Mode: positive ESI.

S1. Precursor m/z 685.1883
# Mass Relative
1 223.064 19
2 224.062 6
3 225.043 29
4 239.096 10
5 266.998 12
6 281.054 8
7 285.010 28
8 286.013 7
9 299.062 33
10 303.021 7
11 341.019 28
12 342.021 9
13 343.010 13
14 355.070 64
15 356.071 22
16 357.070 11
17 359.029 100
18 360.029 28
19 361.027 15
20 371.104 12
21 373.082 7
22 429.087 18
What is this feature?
Likely siloxane background ion. (p = 0.95). RT 9.6 min.

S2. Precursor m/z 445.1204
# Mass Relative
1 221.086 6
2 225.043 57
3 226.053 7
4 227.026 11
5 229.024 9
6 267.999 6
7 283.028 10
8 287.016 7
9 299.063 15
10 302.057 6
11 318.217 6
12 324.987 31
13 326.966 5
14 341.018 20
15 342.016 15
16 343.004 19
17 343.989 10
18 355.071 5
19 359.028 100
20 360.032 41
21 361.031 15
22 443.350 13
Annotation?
Likely siloxane background ion. (p = 0.95). RT 9.6 min.

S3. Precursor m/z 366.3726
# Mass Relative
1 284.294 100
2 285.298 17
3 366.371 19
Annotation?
[M+H]+ of C24H47NO; a weak lead is N-cyclohexyloctadecanamide, CCCCCCCCCCCCCCCCCC(=O)NC1CCCCC1 or something close to it. (p = 0.65). RT 9.7 min.
Chance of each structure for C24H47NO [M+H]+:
  65% N-cyclohexyloctadecanamide, CCCCCCCCCCCCCCCCCC(=O)NC1CCCCC1
  35% not listed
Fragment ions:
  284.294: C18H38NO+
  366.371: precursor

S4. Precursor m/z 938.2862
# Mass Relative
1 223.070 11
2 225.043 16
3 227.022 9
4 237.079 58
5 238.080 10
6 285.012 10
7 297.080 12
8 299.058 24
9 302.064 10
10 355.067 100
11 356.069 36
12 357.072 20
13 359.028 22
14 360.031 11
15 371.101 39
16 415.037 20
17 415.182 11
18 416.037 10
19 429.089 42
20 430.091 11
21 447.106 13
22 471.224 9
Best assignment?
Likely siloxane background ion. (p = 0.95). RT 9.7 min.

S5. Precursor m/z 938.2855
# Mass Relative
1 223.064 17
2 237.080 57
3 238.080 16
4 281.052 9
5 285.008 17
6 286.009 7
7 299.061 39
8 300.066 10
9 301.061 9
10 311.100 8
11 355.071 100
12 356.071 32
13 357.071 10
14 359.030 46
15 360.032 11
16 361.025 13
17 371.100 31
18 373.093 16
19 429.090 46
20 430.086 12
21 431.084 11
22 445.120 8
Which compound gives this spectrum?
Likely siloxane background ion. (p = 0.95). RT 9.8 min.

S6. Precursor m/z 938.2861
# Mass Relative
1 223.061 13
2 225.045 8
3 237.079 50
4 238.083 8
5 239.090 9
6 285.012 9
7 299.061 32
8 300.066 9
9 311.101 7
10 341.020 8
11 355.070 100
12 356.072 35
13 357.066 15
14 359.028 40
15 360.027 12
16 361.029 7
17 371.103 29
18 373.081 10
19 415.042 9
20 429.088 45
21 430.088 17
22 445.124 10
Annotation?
Likely siloxane background ion. (p = 0.95). RT 9.8 min.

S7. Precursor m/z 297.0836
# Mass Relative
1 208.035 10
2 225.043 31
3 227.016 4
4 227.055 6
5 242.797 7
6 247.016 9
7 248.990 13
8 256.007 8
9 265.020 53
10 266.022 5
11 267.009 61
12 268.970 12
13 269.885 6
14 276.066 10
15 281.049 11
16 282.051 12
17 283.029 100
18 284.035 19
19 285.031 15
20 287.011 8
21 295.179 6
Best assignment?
Likely siloxane background ion. This scan alone may not settle the call. (p = 0.92). RT 10.0 min.

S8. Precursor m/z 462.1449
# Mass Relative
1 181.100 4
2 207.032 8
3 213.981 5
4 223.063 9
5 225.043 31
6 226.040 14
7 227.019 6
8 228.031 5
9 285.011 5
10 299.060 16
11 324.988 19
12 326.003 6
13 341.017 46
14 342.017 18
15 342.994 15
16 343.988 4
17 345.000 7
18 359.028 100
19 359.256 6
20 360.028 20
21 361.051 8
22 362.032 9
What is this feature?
Likely siloxane background ion. (p = 0.95). RT 10.0 min.

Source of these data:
Mass spectrometer: maXis
Method: C18 reversed phase, ESI, maXis Q-TOF
Run type: standard
Dataset: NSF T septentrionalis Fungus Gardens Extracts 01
